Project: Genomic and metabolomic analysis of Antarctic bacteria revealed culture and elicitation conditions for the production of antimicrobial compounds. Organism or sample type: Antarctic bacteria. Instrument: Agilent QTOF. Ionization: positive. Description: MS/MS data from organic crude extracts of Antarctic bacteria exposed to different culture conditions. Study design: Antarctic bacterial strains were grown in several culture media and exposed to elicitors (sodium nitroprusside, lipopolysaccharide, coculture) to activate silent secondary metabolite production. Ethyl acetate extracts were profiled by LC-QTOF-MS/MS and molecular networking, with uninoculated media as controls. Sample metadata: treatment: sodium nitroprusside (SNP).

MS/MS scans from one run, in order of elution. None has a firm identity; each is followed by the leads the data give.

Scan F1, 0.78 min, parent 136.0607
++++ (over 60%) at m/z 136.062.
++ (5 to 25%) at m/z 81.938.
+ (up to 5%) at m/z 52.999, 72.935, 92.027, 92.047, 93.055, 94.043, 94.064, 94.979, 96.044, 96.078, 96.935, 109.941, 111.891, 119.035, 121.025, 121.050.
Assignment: Ion formula C5H6N5+; adduct and structure open. This scan alone may not settle the call.

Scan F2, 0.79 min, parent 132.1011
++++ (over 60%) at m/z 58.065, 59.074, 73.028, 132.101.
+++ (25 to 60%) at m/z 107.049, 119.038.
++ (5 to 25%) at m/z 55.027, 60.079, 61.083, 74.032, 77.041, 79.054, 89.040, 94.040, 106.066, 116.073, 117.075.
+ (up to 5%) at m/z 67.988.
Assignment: Ion formula C6H14NO2+; adduct and structure open. This scan alone may not settle the call. (p = 0.97).
Peak assignments: 58.065 C3H8N+ loss of C3H6O2; 73.028 C3H5O2+ loss of C3H9N; 79.054 C6H7+ loss of 2 H2O + NH3; 132.101 C6H14NO2+ precursor
Ranked candidates: (2-hydroxy-3-oxopropyl)-trimethylazanium, C[N+](C)(C)CC(O)C=O as [M]+ 0.16; Beta-alanine betaine, C[N+](C)(C)CCC(=O)[O-] as [M+H]+ 0.07; none of these 0.77

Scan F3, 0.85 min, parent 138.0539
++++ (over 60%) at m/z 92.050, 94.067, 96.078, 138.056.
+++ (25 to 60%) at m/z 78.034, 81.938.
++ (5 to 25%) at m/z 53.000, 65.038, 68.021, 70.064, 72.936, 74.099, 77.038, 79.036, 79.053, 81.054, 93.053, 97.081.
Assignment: Ion formula C7H8NO2+; adduct and structure open.

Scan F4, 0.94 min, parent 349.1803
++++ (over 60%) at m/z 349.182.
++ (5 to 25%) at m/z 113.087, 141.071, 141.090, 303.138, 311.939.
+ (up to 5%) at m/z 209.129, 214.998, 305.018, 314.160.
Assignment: [M+Na]+ of C14H30O8, probably heptaethylene glycol, OCCOCCOCCOCCOCCOCCOCCO. Likely class: Organooxygen compounds. This ion alone may not settle the call. (p = 0.89).
Peak assignments: 141.071 C11H9+; 141.090 C8H13O2+; 303.138 C12H24NaO7+ loss of C2H6O; 349.182 C14H30NaO8+ precursor

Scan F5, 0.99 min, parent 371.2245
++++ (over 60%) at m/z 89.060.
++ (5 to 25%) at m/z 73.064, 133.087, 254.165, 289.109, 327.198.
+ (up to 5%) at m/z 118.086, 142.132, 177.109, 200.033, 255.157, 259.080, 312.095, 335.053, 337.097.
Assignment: [M+H]+ of C16H34O9, probably Octaethylene glycol, OCCOCCOCCOCCOCCOCCOCCOCCO. (p = 0.87).
Peak assignments: 73.064 C4H9O+; 89.060 C4H9O2+ from *CCOCCO; 133.087 C6H13O3+ from *CCOCCOCCO; 327.198 C14H31O8+ loss of C2H4O
Ranked candidates for C16H34O9 [M+H]+: Octaethylene glycol, OCCOCCOCCOCCOCCOCCOCCOCCO 0.87; none of these 0.13

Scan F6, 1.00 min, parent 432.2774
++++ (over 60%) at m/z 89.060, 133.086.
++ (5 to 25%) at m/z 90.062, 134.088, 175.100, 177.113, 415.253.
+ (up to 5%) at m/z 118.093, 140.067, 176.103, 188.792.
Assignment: [M+NH4]+ of C18H38O10, probably Nonaethylene glycol, OCCOCCOCCOCCOCCOCCOCCOCCOCCO. Likely class: Organooxygen compounds. (p = 0.86).
Peak assignments: 89.060 C4H9O2+ from *CCOCCO; 133.086 C6H13O3+ from *CCOCCOCCO; 177.113 C8H17O4+ from *CCOCCOCCOCCO; 415.253 C18H39O10+ loss of NH3
Ranked candidates for C18H38O10 [M+NH4]+: Nonaethylene glycol, OCCOCCOCCOCCOCCOCCOCCOCCOCCO 0.86; none of these 0.14

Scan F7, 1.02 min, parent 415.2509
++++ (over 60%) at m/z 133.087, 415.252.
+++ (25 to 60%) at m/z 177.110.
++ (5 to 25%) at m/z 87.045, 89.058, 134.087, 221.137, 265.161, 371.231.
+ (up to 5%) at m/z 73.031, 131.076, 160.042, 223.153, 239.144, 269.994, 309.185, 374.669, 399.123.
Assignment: [M+H]+ of C18H38O10, probably Nonaethylene glycol, OCCOCCOCCOCCOCCOCCOCCOCCOCCO. (p = 0.83).
Peak assignments: 87.045 C4H7O2+; 89.058 C4H9O2+ from *CCOCCO; 133.087 C6H13O3+ from *CCOCCOCCO; 177.110 C8H17O4+ from *CCOCCOCCOCCO; 221.137 C10H21O5+ from *CCOCCOCCOCCOCCO; 223.153 C10H23O5+ from *CCOCCOCCOCCOCCO; 415.252 C18H39O10+ precursor
Ranked candidates for C18H38O10 [M+H]+: Nonaethylene glycol, OCCOCCOCCOCCOCCOCCOCCOCCOCCO 0.83; none of these 0.17

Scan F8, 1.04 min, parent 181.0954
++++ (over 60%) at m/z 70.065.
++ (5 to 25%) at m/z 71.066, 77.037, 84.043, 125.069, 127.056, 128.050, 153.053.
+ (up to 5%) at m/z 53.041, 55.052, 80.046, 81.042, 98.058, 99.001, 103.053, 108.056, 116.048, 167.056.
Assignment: Ion formula C9H13N2O2+; adduct and structure open. This scan alone may not settle the call. (p = 0.92).
Peak assignments: 70.065 C4H8N+ loss of C5H5NO2; 77.037 C6H5+ loss of C3H8N2O2; 84.043 C4H6NO+ loss of C5H7NO; 125.069 C6H9N2O+ loss of C3H4O; 128.050 C9H6N+ loss of 2 H2O + NH3

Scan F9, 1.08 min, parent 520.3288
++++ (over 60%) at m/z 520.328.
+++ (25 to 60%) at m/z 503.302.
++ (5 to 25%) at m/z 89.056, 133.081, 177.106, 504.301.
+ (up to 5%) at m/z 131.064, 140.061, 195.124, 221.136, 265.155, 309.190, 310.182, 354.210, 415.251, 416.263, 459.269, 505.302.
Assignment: Ion formula C22H50NO12+; adduct and structure open. This scan alone may not settle the call. (p = 0.96).
Peak assignments: 221.136 C10H21O5+; 503.302 C22H47O12+ loss of NH3; 504.301 C21H46NO12+ loss of CH4; 520.328 C22H50NO12+ precursor

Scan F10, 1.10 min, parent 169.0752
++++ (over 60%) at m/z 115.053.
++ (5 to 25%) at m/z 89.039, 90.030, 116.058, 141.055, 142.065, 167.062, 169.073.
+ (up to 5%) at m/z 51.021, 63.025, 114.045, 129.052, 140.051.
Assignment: Tentatively Norharman, c1ccc2c(c1)[nH]c1cnccc12 (C11H8N2, [M+H]+). (p = 0.59).
Peak assignments: 89.039 C7H5+ loss of C4H4N2; 115.053 C9H7+ loss of C2H2N2; 142.065 C10H8N+ loss of HCN
Ranked candidates for C11H8N2 [M+H]+: Norharman, c1ccc2c(c1)[nH]c1cnccc12 0.59; 5-Carboline, c1ccc2c(c1)[nH]c1ccncc12 0.05; none of these 0.36

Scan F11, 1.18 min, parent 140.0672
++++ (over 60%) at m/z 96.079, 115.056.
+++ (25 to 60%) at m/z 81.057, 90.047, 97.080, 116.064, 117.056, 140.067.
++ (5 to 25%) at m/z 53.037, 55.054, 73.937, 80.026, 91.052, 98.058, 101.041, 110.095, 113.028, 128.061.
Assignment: Ion formula probably C5H11NNaO2+. This scan alone may not settle the call. Much of the strong signal is not assigned to this ion.

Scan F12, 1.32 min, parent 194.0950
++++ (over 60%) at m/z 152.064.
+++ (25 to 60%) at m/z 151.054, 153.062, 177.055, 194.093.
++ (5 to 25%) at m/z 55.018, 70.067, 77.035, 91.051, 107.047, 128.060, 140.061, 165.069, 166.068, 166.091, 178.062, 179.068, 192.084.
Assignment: Ion formula C14H12N+; adduct and structure open. Much of the strong signal is not assigned to this ion.

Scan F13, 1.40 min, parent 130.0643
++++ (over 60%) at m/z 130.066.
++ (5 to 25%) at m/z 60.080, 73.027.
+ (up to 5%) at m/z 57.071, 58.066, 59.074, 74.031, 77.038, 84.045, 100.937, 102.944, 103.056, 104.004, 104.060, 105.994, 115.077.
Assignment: By mass alone: 57.071 C4H9+.

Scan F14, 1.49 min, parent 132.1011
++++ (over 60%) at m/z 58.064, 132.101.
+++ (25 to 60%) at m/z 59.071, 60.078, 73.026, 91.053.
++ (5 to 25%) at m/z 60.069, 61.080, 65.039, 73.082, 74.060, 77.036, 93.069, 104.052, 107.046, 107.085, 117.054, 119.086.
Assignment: Ion formula C6H14NO2+; adduct and structure open. This scan alone may not settle the call.

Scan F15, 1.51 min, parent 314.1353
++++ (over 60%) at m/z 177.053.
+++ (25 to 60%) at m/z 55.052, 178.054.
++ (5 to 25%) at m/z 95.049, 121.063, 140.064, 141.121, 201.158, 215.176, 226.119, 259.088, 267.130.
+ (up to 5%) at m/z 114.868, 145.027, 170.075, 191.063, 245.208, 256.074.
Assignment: Ion formula probably C18H20NO4+. (p = 0.88).
Peak assignments: 95.049 C6H7O+; 121.063 C8H9O+ loss of C10H11NO3; 145.027 C9H5O2+ loss of C9H15NO2; 177.053 C10H9O3+ loss of C8H11NO

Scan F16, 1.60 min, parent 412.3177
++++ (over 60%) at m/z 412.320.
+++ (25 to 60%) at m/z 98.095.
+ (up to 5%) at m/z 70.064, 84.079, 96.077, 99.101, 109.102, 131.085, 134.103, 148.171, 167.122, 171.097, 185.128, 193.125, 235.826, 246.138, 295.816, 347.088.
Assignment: Ion formula C27H42NO2+; adduct and structure open. This scan alone may not settle the call. (p = 0.92).
Peak assignments: 70.064 C4H8N+; 98.095 C6H12N+; 109.102 C8H13+; 131.085 C10H11+; 412.320 C27H42NO2+ precursor

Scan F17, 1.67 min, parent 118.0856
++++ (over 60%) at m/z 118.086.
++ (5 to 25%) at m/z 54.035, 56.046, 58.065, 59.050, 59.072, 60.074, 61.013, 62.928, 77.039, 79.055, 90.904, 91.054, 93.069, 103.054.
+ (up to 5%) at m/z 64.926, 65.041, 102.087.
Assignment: Ion formula probably C5H12NO2+.

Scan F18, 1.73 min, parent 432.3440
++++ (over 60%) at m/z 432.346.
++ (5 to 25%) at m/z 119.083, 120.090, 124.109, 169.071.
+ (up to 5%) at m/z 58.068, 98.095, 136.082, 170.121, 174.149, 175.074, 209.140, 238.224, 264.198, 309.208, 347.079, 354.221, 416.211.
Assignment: Ion formula probably C27H46NO3+. This scan alone may not settle the call.

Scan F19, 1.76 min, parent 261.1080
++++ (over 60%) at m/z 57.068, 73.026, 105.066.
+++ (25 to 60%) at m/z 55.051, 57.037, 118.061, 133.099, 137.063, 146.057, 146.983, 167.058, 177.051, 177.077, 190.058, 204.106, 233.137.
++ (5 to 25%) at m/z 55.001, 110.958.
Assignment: No annotation.

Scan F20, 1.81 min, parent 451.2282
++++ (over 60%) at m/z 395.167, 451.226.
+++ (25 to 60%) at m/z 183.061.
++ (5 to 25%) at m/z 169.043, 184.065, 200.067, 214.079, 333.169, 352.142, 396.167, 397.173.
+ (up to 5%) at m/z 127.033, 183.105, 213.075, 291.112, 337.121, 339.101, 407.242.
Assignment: Ion C22H36NaO8+, likely [M+Na]+ of C22H36O8; structure open. This ion alone may not settle the call. (p = 0.85).
Peak assignments: 183.061 C7H12NaO4+; 339.101 C14H20NaO8+ loss of C8H16; 395.167 C18H28NaO8+ loss of C4H8; 407.242 C21H36NaO6+ loss of CO2; 451.226 C22H36NaO8+ precursor

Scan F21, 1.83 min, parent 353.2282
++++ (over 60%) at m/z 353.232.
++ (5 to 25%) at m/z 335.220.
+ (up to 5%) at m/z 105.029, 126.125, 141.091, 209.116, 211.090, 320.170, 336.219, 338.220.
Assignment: Ion formula probably C18H34NaO5+. This scan alone may not settle the call. (p = 0.79).
Peak assignments: 141.091 C8H13O2+; 209.116 C10H18NaO3+ loss of C8H16O2; 335.220 C18H32NaO4+ loss of H2O; 353.232 C18H34NaO5+ precursor

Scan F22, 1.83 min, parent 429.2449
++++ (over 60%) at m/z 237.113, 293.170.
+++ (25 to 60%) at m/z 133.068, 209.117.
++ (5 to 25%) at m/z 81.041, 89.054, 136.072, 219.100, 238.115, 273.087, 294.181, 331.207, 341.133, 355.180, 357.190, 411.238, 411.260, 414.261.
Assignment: Ion C22H37O8+, likely [M+H]+ of C22H36O8; structure open. This scan alone may not settle the call. (p = 0.84).
Peak assignments: 209.117 C12H17O3+; 219.100 C13H15O3+; 237.113 C13H17O4+ loss of C9H20O4; 357.190 C18H29O7+ loss of C4H8O; 411.238 C22H35O7+ loss of H2O

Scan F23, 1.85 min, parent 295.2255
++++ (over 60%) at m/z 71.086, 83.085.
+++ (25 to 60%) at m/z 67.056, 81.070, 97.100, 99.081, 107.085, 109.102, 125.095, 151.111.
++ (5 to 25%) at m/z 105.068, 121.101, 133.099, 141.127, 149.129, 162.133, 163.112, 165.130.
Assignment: Ion formula C18H31O3+; adduct and structure open. This scan alone may not settle the call. (p = 0.96).
Peak assignments: 67.056 C5H7+; 71.086 C5H11+; 81.070 C6H9+; 83.085 C6H11+; 97.100 C7H13+ loss of C11H18O3; 99.081 C6H11O+ loss of C12H20O2; 107.085 C8H11+ loss of C10H20O3; 121.101 C9H13+ loss of C9H18O3; 125.095 C8H13O+ loss of C10H18O2; 141.127 C9H17O+ loss of C9H14O2; 151.111 C10H15O+ loss of C8H16O2; 163.112 C11H15O+ loss of C7H16O2

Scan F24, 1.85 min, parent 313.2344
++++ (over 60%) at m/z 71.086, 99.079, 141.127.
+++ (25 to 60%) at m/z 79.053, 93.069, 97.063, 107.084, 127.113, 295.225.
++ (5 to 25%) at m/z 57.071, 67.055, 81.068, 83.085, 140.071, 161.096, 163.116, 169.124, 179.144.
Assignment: Ion C18H33O4+, likely [M+H]+ of C18H32O4; structure open. (p = 0.83).
Peak assignments: 57.071 C4H9+; 67.055 C5H7+; 71.086 C5H11+; 79.053 C6H7+; 83.085 C6H11+; 93.069 C7H9+; 97.063 C6H9O+; 99.079 C6H11O+; 107.084 C8H11+; 141.127 C9H17O+ loss of C9H16O3; 161.096 C11H13O+ loss of C7H20O3; 295.225 C18H31O3+ loss of H2O

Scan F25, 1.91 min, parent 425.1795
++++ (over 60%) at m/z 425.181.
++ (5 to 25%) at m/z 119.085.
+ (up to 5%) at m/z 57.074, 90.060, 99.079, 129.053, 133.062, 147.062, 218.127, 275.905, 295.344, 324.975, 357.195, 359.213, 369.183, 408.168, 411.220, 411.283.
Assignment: Candidate ion formulas, none certain: C22H25N4O5+ (score 0.09, explains 51%).
